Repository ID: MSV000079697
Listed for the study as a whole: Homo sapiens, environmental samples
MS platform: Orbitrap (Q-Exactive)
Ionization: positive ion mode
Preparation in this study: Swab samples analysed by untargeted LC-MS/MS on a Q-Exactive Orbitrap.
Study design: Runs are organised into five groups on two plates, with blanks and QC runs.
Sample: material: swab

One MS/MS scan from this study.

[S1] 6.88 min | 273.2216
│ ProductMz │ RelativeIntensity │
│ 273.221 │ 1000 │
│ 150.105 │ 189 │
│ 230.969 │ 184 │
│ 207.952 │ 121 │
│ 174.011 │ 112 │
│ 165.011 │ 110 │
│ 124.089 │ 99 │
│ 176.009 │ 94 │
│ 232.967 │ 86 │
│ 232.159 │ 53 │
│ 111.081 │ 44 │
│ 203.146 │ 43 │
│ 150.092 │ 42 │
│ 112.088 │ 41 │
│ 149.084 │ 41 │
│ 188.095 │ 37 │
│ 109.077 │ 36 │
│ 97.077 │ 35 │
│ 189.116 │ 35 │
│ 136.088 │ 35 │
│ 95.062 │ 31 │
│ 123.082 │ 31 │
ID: Ion formula probably C19H29O+. A better scan would help confirm this.
